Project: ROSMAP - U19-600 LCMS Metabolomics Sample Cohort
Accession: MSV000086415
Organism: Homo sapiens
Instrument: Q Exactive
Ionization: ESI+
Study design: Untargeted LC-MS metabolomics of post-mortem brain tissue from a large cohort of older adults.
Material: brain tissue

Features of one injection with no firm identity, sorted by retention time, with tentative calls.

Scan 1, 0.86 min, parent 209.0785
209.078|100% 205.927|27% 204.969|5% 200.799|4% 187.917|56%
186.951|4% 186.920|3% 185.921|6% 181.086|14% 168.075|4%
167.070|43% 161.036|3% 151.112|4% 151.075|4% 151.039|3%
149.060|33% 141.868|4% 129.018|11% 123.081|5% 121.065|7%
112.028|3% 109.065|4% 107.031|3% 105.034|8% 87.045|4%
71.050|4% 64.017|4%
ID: Ion C9H14NaO4+, likely [M+Na]+ of C9H14O4; structure open. Another ion of the same compound would help confirm this. Estimated probability 0.93.
Peak formulas, by exact mass: 209.078 = C9H14NaO4+ (precursor) | 167.070 = C9H11O3+ (H3NaO lost) | 151.075 = C9H11O2+ (H3NaO2 lost) | 149.060 = C9H9O2+ (H5NaO2 lost) | 129.018 = C5H5O4+ (C4H9Na lost) | 123.081 = C8H11O+ (CH3NaO3 lost) | 121.065 = C8H9O+ (CH5NaO3 lost) | 109.065 = C7H9O+ | 105.034 = C7H5O+ | 87.045 = C4H7O2+ | 71.050 = C4H7O+

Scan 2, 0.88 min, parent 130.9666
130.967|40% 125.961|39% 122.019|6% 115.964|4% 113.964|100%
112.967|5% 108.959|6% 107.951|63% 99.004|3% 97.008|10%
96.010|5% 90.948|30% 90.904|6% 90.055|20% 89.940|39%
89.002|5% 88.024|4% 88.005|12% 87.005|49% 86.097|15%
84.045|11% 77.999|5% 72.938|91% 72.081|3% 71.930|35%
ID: Reads as iron adduct ion (FeC2H5NO2+). Estimated probability 0.97.

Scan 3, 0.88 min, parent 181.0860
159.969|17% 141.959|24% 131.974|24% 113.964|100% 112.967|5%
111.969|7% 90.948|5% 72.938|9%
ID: Ion formula probably C10H13O3+. Some main peaks are unassigned, so the spectrum may be mixed.

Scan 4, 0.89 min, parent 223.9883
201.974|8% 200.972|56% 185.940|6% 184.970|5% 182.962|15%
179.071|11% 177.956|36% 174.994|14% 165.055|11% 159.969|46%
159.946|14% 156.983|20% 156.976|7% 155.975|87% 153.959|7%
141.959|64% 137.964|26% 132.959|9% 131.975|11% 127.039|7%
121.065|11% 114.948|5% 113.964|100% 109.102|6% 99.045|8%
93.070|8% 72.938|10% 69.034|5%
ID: Likely inorganic or metal-containing ion. Estimated probability 0.80.

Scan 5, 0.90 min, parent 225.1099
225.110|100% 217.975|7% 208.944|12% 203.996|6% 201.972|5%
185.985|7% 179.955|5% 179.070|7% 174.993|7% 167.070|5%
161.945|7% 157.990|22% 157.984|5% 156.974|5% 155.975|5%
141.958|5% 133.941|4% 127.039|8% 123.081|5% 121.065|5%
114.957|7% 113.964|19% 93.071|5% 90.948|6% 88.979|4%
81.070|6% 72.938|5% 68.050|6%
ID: Composition C10H18NaO4+; not identified further. Another ion of the same compound would help confirm this.

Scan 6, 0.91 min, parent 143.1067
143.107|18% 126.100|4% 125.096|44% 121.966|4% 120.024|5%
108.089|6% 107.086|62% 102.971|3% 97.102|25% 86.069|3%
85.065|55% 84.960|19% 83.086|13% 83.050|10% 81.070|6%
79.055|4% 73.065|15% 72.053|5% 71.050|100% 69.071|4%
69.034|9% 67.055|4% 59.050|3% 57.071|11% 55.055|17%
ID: Ion C8H15O2+, likely [M+H]+ of C8H14O2; structure open. Estimated probability 0.89.
Peak formulas, by exact mass: 143.107 = C8H15O2+ (precursor) | 125.096 = C8H13O+ (H2O lost) | 107.086 = C8H11+ (2 H2O lost) | 97.102 = C7H13+ (CH2O2 lost) | 85.065 = C5H9O+ (C3H6O lost) | 83.086 = C6H11+ (C2H4O2 lost) | 83.050 = C5H7O+ (C3H8O lost) | 81.070 = C6H9+ (C2H6O2 lost) | 79.055 = C6H7+ (C2H8O2 lost) | 73.065 = C4H9O+ (C4H6O lost) | 71.050 = C4H7O+ (C4H8O lost) | 69.034 = C4H5O+ (C4H10O lost) | 67.055 = C5H7+ (C3H8O2 lost) | 57.071 = C4H9+ (C4H6O2 lost) | 55.055 = C4H7+ (C4H8O2 lost)

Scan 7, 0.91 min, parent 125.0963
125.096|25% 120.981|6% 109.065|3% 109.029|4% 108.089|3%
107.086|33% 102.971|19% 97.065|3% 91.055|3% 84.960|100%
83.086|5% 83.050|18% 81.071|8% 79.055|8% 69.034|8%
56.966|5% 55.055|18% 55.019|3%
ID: Ion C8H13O+, likely [M+H]+ of C8H12O; structure open. Some main peaks are unassigned, so the spectrum may be mixed.

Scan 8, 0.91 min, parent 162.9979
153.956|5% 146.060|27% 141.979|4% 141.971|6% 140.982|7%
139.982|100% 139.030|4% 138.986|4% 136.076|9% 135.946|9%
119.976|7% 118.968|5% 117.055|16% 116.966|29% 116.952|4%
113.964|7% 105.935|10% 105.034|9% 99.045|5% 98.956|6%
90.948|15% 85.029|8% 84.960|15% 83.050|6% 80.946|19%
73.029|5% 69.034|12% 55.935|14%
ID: Likely inorganic or metal-containing ion. Estimated probability 0.65.

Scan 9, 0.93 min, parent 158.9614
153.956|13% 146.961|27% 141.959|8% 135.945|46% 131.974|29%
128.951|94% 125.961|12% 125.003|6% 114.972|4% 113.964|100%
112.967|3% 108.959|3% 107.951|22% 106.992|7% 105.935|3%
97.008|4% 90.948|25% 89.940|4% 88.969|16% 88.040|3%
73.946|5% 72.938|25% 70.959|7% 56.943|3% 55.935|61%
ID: Likely inorganic or metal-containing ion. Estimated probability 0.80.

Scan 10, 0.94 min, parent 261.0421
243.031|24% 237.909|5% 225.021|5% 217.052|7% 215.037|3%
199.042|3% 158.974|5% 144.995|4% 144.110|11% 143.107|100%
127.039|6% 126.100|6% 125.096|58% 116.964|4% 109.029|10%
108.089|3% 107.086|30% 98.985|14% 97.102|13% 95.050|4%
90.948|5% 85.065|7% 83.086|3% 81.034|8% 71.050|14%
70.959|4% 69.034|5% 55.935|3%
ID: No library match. Formula: undetermined. Precursor loses H2O to 243.031. By mass alone: 127.039 C6H7O3+, 125.096 C8H13O+, 109.029 C6H5O2+, 107.086 C8H11+, 85.065 C5H9O+, 81.034 C5H5O+, 71.050 C4H7O+.

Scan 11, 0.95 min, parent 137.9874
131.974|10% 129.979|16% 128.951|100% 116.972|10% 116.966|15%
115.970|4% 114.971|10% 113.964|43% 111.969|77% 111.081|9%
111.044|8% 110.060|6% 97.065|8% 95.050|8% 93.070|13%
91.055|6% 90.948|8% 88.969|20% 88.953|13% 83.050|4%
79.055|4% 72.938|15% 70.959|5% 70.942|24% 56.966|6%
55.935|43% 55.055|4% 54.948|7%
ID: Likely inorganic or metal-containing ion. Estimated probability 0.80.

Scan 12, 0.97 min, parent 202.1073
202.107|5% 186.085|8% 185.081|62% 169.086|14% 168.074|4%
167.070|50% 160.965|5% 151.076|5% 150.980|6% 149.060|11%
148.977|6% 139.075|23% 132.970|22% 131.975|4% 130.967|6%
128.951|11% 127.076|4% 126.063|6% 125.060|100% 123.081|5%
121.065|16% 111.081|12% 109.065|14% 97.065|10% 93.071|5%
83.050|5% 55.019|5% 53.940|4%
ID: Ion C9H16NO4+, likely [M+NH4]+ of C9H12O4; structure open. Estimated probability 0.88.
Peak formulas, by exact mass: 202.107 = C9H16NO4+ (precursor) | 185.081 = C9H13O4+ (NH3 lost) | 167.070 = C9H11O3+ (H2O + NH3 lost) | 149.060 = C9H9O2+ (2 H2O + NH3 lost) | 139.075 = C8H11O2+ (CH5NO2 lost) | 127.076 = C7H11O2+ (C2H5NO2 lost) | 125.060 = C7H9O2+ (C2H7NO2 lost) | 123.081 = C8H11O+ (CH5NO3 lost) | 121.065 = C8H9O+ (CH7NO3 lost) | 111.081 = C7H11O+ (C2H5NO3 lost) | 109.065 = C7H9O+ (C2H7NO3 lost) | 97.065 = C6H9O+ | 93.071 = C7H9+ | 83.050 = C5H7O+ | 55.019 = C3H3O+
Chance of each structure for C9H12O4 [M+NH4]+: CC1(C2CCC(=O)O2)CCC(=O)O1 (in silico): 0.11 | other: 0.89

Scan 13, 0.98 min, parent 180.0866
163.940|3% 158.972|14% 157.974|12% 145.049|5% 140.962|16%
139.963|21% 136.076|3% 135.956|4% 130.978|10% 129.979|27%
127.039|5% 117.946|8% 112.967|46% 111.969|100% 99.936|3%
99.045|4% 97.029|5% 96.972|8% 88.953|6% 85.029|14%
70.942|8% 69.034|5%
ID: Ion C6H14NO5+, likely [M+NH4]+ of C6H10O5; structure open. Some main peaks are unassigned, so the spectrum may be mixed.

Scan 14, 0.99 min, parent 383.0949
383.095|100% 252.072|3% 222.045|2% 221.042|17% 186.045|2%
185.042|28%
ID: [M+Na]+ of C15H20O10; probably COc1cc(C(=O)OC2OC(CO)C(O)C(O)C2O)cc(O)c1OC or a near isomer. Estimated probability 0.88.
Peak formulas, by exact mass: 383.095 = C15H20NaO10+ (precursor) | 221.042 = C9H10NaO5+ | 185.042 = C6H10NaO5+
Chance of each structure for C15H20O10 [M+Na]+: Benzoic acid + 1O, 2MeO, O-Hex, COc1cc(C(=O)OC2OC(CO)C(O)C(O)C2O)cc(OC)c1O: 0.11 | Glucosyringic acid, COc1cc(C(=O)O)cc(OC)c1OC1OC(CO)C(O)C(O)C1O: 0.10 | COc1cc(C(=O)OC2OC(CO)C(O)C(O)C2O)cc(O)c1OC: 0.05 | other: 0.74

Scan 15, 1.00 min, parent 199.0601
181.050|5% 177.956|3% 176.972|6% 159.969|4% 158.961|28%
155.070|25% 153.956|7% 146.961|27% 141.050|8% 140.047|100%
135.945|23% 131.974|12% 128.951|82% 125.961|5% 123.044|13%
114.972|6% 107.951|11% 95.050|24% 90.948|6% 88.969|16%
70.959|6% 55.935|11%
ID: Ion C9H11O5+, likely [M+H]+ of C9H10O5; structure open. Some main peaks are unassigned, so the spectrum may be mixed.

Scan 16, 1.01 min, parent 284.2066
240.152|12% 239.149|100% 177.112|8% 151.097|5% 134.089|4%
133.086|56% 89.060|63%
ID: Tentatively 3,6,9,12,15-Pentaoxaheptadecan-1-ol, CCOCCOCCOCCOCCOCCO (C12H26O6, [M+NH4]+). Class: Organooxygen compounds. Estimated probability 0.55.
Peak formulas, by exact mass: 239.149 = C10H23O6+ (C2H7N lost) | 151.097 = C6H15O4+ | 133.086 = C6H13O3+ | 89.060 = C4H9O2+
Chance of each structure for C12H26O6 [M+NH4]+: 3,6,9,12,15-Pentaoxaheptadecan-1-ol, CCOCCOCCOCCOCCOCCO: 0.55 | other: 0.45

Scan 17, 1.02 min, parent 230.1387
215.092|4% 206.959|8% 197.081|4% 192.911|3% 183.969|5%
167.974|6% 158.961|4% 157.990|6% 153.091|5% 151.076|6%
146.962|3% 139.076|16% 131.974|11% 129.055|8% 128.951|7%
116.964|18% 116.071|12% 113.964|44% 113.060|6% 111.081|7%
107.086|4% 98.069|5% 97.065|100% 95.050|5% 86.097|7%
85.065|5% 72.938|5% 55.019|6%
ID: Ion C11H20NO4+, likely [M+NH4]+ of C11H16O4; structure open. Estimated probability 0.80.
Peak formulas, by exact mass: 153.091 = C9H13O2+ (C2H7NO2 lost) | 151.076 = C9H11O2+ (C2H9NO2 lost) | 139.076 = C8H11O2+ (C3H9NO2 lost) | 129.055 = C6H9O3+ | 113.060 = C6H9O2+ | 111.081 = C7H11O+ | 107.086 = C8H11+ | 97.065 = C6H9O+ | 95.050 = C6H7O+ | 85.065 = C5H9O+ | 55.019 = C3H3O+

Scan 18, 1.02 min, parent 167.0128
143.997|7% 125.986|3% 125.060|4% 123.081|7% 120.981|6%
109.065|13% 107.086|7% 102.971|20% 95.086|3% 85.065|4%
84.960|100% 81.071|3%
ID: Reads as calcium adduct ion (CaC5H7N2O2+). Estimated probability 0.54.

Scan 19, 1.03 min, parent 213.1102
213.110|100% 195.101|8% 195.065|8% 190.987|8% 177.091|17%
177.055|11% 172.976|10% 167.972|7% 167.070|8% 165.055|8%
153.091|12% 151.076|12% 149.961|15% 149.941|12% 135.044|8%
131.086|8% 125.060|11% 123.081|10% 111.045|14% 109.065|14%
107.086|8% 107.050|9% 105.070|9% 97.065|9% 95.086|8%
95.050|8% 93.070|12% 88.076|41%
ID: Ion formula probably C9H18NaO4+. The call may need more than this one scan.
